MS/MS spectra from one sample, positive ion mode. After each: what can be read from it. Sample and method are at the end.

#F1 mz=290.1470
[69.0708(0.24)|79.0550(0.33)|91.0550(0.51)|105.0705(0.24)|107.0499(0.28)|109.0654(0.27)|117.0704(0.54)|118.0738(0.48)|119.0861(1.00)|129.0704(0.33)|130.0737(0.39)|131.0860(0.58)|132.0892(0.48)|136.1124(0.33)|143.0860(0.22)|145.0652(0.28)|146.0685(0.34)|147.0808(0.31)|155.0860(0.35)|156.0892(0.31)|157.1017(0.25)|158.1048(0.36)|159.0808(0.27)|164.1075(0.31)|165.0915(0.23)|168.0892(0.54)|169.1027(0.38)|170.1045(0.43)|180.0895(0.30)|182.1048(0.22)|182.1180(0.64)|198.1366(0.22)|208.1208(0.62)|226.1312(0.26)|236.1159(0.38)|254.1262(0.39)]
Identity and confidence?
Precursor loses 2 H2O to 254.1262, 3 H2O to 236.1159, CH2O2 + H2O to 226.1312, C5H8O4 to 158.1048. Small ions: 170.1045 C6H12N5O+, 164.1075 C10H14NO+, 136.1124 C9H14N+, 131.0860 C10H11+, 119.0861 C9H11+, 117.0704 C9H9+, 109.0654 C7H9O+, 107.0499 C7H7O+, 105.0705 C8H9+, 91.0550 C7H7+, 79.0550 C6H7+. Ranked ion formulas (unconfirmed): C10H20N5O5+ 0.09. Elutes at 13.2 min.

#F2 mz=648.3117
[63.0568(0.04)|70.0660(0.05) (C4H8N+)|91.8866(0.05)|146.8456(0.04)|155.9374(0.04)|243.2265(0.05)|295.1174(0.29)|309.0100(0.05)|324.3080(0.04)|355.2310(0.04) (C12H31N6O6+)|410.6552(0.04)|438.1743(0.21) (C17H24N7O7+)|469.3473(0.05)|505.2553(0.05) (C25H34N6NaO4+)|551.2612(0.19) (C26H36N6NaO6+ loss of C5H7NO)|648.3137(1.00) (C31H43N7NaO7+ precursor)]
What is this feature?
Best ion formula, uncertain: C31H43N7NaO7+. This ion alone may not settle the call. (p = 0.65). Elutes at 13.1 min.

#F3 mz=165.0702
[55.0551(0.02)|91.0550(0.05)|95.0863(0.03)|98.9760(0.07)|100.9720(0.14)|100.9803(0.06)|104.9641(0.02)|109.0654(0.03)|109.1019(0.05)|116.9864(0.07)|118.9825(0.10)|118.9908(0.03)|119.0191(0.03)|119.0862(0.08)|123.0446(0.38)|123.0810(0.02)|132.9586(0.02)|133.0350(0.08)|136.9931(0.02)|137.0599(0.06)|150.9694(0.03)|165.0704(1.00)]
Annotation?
Small ions: 91.0550 C7H7+. Elutes at 13.2 min.

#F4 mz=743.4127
[70.0660(1.00) (C4H8N+)|72.9323(0.04)|84.0815(0.05) (C5H10N+)|93.0708(0.04) (C7H9+)|97.0655(0.05) (C6H9O+)|105.0702(0.04) (C8H9+)|119.0863(0.06) (C9H11+)|131.0858(0.04) (C10H11+)|133.1021(0.05) (C10H13+)|136.1123(0.09) (C9H14N+)|145.1014(0.06) (C11H13+)|147.0815(0.04) (C10H11O+)|147.1173(0.08) (C11H15+)|162.0917(0.05) (C10H12NO+)|164.1073(0.04) (C10H14NO+)|168.1384(0.05) (C10H18NO+)|171.1175(0.06) (C13H15+)|181.1017(0.06) (C14H13+)|182.1182(0.80) (C10H16NO2+)|184.1336(0.31) (C10H18NO2+)|209.1338(0.06) (C16H17+)|223.1492(0.06) (C17H19+)|251.1437(0.25) (C18H19O+)|268.1694(0.06)|269.1534(0.08)|280.0672(0.04) (C9H14NO9+)|285.7812(0.04)|358.2374(0.05)|382.2393(0.07) (C24H32NO3+)|400.2488(0.08) (C24H34NO4+)|432.2540(0.09) (C28H34NO3+)|449.2827(0.06) (C28H37N2O3+)|563.3489(0.15) (C34H47N2O5+)|581.3607(0.09) (C34H49N2O6+)|635.1703(0.05)|652.6467(0.04)]
Which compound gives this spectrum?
Tentatively CC(C=CC=CC=CCNC(=O)C(CC(C)C)OC1OC(CO)C(O)C(O)C1O)=CC=CC=C(C)C(O)CC(=O)NC(C)=CC=CC=CC(C)C(=O)O or a related isomer (C40H58N2O11, [M+H]+). (p = 0.51). Elutes at 13.0 min.
Ranked candidates for C40H58N2O11 [M+H]+: CC(C=CC=CC=CCNC(=O)C(CC(C)C)OC1OC(CO)C(O)C(O)C1O)=CC=CC=C(C)C(O)CC(=O)NC(C)=CC=CC=CC(C)C(=O)O: 0.25 | CC(C=CC=CC=CCNC(=O)C(O)CC(C)C)=CC=CC=C(C)C(O)CC(=O)NC(C)=CC=CC=CC(C)C(=O)OC1OC(CO)C(O)C(O)C1O: 0.03 | something else: 0.72

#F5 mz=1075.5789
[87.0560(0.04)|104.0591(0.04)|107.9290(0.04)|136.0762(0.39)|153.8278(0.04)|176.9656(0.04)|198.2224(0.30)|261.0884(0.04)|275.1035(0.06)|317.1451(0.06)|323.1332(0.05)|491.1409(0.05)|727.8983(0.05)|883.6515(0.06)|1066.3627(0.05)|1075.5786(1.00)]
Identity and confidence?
Small ions: 136.0762 C8H10NO+, 87.0560 C3H7N2O+. Elutes at 13.1 min.

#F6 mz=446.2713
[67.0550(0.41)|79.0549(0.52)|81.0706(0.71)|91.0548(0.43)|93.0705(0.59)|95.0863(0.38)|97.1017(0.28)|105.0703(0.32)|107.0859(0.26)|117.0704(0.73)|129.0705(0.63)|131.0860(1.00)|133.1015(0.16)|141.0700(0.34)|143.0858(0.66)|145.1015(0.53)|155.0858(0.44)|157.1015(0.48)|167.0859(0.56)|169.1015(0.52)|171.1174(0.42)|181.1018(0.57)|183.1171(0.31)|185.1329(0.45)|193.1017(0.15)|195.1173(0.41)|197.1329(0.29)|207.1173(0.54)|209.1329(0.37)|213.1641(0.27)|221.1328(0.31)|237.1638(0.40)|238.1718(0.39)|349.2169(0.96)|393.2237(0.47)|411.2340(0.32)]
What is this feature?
Precursor loses H2O + NH3 to 411.2340. Small ions: 171.1174 C13H15+, 169.1015 C13H13+, 157.1015 C12H13+, 155.0858 C12H11+, 145.1015 C11H13+, 143.0858 C11H11+, 141.0700 C11H9+, 133.1015 C10H13+, 131.0860 C10H11+, 129.0705 C10H9+, 117.0704 C9H9+, 107.0859 C8H11+, 105.0703 C8H9+, 97.1017 C7H13+, 95.0863 C7H11+, 93.0705 C7H9+, 91.0548 C7H7+, 81.0706 C6H9+, 79.0549 C6H7+. Ranked ion formulas (unconfirmed): C29H36NO3+ 0.28. Elutes at 13.1 min.

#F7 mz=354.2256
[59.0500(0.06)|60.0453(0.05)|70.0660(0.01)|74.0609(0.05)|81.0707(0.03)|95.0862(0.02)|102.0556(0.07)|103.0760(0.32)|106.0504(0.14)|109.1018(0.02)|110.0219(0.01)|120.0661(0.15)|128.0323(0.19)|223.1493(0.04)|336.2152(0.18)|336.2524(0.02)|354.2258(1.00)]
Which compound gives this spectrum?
Precursor loses H2O to 336.2152. Small ions: 120.0661 C4H10NO3+, 109.1018 C8H13+, 106.0504 C3H8NO3+, 103.0760 C5H11O2+, 102.0556 C4H8NO2+, 95.0862 C7H11+, 81.0707 C6H9+. Ranked ion formulas (unconfirmed): C17H31F3NO3+ 0.22. Elutes at 13.0 min.

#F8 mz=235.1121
[57.0708(0.05)|67.0551(0.07) (C5H7+)|79.0550(0.04) (C6H7+)|81.0707(0.11) (C6H9+)|91.0548(0.03) (C7H7+)|93.0705(0.05) (C7H9+)|95.0861(0.11)|99.0811(0.03)|105.0704(0.04) (C8H9+)|107.0859(0.04)|109.1019(0.07)|119.0860(0.07) (C9H11+)|121.1016(0.04)|123.1174(0.05)|133.1014(0.07)|135.1171(0.07)|137.1328(0.05)|147.1174(0.07)|149.1329(0.03)|151.1484(0.04)|161.1327(0.06)|165.0700(0.05) (C13H9+ loss of C4H6O)|167.0860(0.04) (C13H11+ loss of C4H4O)|175.1483(0.04)|179.0862(0.09) (C14H11+ loss of C3H4O)|179.1073(0.04)|192.0937(0.03) (C15H12+•)|193.1013(0.05) (C15H13+ loss of C2H2O)|194.0732(0.04) (C14H10O+•)|202.0781(0.04) (C16H10+•)|207.0808(0.11) (C15H11O+ loss of C2H4)|207.1172(0.22) (C16H15+ loss of CO)|217.1016(0.17) (C17H13+ loss of H2O)|217.1956(0.25)|220.0887(0.05) (C16H12O+•)|235.1120(1.00) (C17H15O+ precursor)]
What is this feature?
Best ion formula, uncertain: C17H15O+. (p = 0.61). Elutes at 13.2 min.

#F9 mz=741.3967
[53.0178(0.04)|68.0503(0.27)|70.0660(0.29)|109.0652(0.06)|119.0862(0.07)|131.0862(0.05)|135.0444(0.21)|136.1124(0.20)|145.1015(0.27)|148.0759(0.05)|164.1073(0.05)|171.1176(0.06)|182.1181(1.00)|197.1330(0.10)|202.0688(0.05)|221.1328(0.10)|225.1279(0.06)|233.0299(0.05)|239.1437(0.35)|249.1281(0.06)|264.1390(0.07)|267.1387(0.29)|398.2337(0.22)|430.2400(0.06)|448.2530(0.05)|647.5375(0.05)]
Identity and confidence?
Small ions: 171.1176 C13H15+, 148.0759 C9H10NO+, 145.1015 C11H13+, 136.1124 C9H14N+, 131.0862 C10H11+, 119.0862 C9H11+, 109.0652 C7H9O+. Ranked ion formulas (unconfirmed): C40H57N2O11+ 0.09. Elutes at 13.0 min.

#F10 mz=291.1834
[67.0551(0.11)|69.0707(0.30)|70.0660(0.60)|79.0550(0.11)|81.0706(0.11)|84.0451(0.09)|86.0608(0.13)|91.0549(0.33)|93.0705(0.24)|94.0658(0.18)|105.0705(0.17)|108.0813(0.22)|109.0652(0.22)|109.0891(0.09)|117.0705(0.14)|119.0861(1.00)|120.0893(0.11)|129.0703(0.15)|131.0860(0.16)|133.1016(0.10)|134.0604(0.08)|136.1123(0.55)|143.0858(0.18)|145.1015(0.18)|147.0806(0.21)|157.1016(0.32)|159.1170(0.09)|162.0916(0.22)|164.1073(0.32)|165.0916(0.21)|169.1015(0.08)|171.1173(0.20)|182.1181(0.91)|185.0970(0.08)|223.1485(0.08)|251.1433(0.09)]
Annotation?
Small ions: 171.1173 C13H15+, 169.1015 C13H13+, 164.1073 C10H14NO+, 162.0916 C10H12NO+, 159.1170 C12H15+, 157.1016 C12H13+, 145.1015 C11H13+, 143.0858 C11H11+, 136.1123 C9H14N+, 133.1016 C10H13+, 131.0860 C10H11+, 129.0703 C10H9+, 119.0861 C9H11+, 117.0705 C9H9+, 108.0813 C7H10N+, 105.0705 C8H9+, 94.0658 C6H8N+, 93.0705 C7H9+, 91.0549 C7H7+, 86.0608 C4H8NO+, 84.0451 C4H6NO+, 81.0706 C6H9+, 79.0550 C6H7+. Elutes at 13.2 min.

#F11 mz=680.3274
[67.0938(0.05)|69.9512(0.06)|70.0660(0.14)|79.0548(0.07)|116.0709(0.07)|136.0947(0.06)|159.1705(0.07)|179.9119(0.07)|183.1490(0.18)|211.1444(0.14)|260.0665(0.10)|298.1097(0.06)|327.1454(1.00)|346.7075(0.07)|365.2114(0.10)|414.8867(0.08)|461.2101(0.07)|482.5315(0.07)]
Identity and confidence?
Small ions: 116.0709 C5H10NO2+, 79.0548 C6H7+. Elutes at 13.1 min.

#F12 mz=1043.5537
[87.0560(0.14) (C3H7N2O+)|101.0715(0.06) (C4H9N2O+)|136.0761(0.39) (C8H10NO+)|167.0820(0.21) (C8H11N2O2+)|184.1088(0.12) (C8H14N3O2+)|184.2065(0.45) (C12H26N+)|208.1086(0.15) (C10H14N3O2+)|209.0930(0.17) (C10H13N2O3+)|209.1906(0.11) (C14H25O+)|212.1036(0.40) (C9H14N3O3+)|233.0926(0.13) (C12H13N2O3+)|260.1039(0.13) (C13H14N3O3+)|261.0875(0.11) (C13H13N2O4+)|264.0982(0.11) (C12H14N3O4+)|271.2386(0.17) (C15H31N2O2+)|278.1142(0.18) (C13H16N3O4+)|281.1255(0.18) (C12H17N4O4+)|295.2383(0.07) (C17H31N2O2+)|299.1355(0.13)|313.2495(0.16) (C17H33N2O3+)|323.1371(0.09)|323.2335(0.07) (C18H31N2O3+)|392.1571(0.12)|409.2821(0.16)|427.2936(0.12)|507.3193(0.13)|621.3617(0.13)|638.3873(0.33)|801.4564(0.10)|991.4838(0.07)|992.4722(0.17)|1008.5128(0.15)|1009.4972(0.27)|1025.5424(0.29) (C48H73N12O13+ loss of H2O)|1026.5272(0.66) (C48H72N11O14+ loss of NH3)|1043.5541(1.00) (C48H75N12O14+ precursor)]
Best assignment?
Tentatively Iturin A, CC(C)CCCCCCCCC1CC(=O)NC(CC(N)=O)C(=O)NC(Cc2ccc(O)cc2)C(=O)NC(CC(N)=O)C(=O)NC(CCC(N)=O)C(=O)N2CCCC2C(=O)NC(CC(N)=O)C(=O)NC(CO)C(=O)N1 or a related isomer (C48H74N12O14, [M+H]+). (p = 0.51). Elutes at 13.3 min.

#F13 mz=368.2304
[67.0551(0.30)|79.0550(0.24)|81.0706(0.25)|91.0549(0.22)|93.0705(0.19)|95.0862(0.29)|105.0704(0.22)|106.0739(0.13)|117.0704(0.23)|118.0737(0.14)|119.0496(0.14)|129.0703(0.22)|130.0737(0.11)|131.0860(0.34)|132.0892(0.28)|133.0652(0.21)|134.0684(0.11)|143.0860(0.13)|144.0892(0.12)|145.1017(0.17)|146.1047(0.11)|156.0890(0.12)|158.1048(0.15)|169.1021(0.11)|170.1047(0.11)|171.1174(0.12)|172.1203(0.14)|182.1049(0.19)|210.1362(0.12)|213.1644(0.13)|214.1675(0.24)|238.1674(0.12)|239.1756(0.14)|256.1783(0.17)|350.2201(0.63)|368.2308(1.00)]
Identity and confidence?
Composition C24H31O3+; not identified further. The selected precursor is its M+1 isotope peak. (p = 0.94). Elutes at 13.3 min.

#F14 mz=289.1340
[67.0550(0.14) (C5H7+)|79.0549(0.27) (C6H7+)|81.0706(0.12) (C6H9+)|91.0548(0.35) (C7H7+)|105.0704(0.12) (C8H9+)|107.0497(0.31) (C7H7O+)|117.0704(0.97) (C9H9+)|119.0497(0.15) (C8H7O+)|119.0860(0.26) (C9H11+)|129.0703(0.56) (C10H9+)|131.0859(0.73) (C10H11+)|141.0701(0.22) (C11H9+)|143.0858(0.15) (C11H11+)|145.0651(0.41) (C10H9O+)|147.0807(0.23) (C10H11O+)|155.0858(0.27) (C12H11+)|156.0812(0.13) (C11H10N+)|157.1015(0.33) (C12H13+)|158.0968(0.34) (C11H12N+)|159.0807(0.23) (C11H11O+)|165.0702(0.13) (C13H9+)|167.0858(0.64) (C13H11+)|168.0938(0.21) (C13H12+•)|169.1016(0.53) (C13H13+)|170.1095(0.17) (C13H14+•)|179.0858(0.21) (C14H11+)|181.1014(0.19) (C14H13+)|192.0938(0.12) (C15H12+•)|197.1329(0.18)|207.1172(0.62) (C16H15+ loss of C3H2N2O)|217.1015(0.13) (C17H13+ loss of C2H4N2O)|225.1280(0.25)|235.1121(0.25) (C17H15O+ loss of C2H2N2)|253.1227(0.30)|271.1342(0.16)|289.1332(1.00) (C19H17N2O+ precursor)]
What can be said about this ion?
Composition C19H17N2O+; not identified further. This scan alone may not settle the call. (p = 0.94). Elutes at 13.1 min.

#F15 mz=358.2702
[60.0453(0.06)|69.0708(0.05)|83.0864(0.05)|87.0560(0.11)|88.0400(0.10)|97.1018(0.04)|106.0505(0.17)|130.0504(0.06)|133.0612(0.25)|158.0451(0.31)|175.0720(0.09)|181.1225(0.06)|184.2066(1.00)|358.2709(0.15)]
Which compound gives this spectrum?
Small ions: 158.0451 C6H8NO4+, 130.0504 C5H8NO3+, 106.0505 C3H8NO3+, 88.0400 C3H6NO2+, 87.0560 C3H7N2O+. Elutes at 13.1 min.

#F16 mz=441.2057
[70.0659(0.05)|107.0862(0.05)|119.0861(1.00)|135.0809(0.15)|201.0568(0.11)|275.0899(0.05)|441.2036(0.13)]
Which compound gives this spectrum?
Small ions: 135.0809 C9H11O+, 119.0861 C9H11+, 70.0659 C4H8N+. Elutes at 13.3 min.

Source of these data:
Source: Bacillus amyloliquefaciens
Mass spectrometer: Q Exactive
Preparation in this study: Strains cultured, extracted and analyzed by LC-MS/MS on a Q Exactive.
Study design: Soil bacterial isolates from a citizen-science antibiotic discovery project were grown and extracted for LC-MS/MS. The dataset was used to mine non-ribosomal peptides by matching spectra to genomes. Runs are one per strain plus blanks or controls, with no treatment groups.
Strain: GZYCT-4
Project: Tiny Earth JGI strains Batch 1
Tags: Tiny Earth, JGI, Antibiotic Discovery
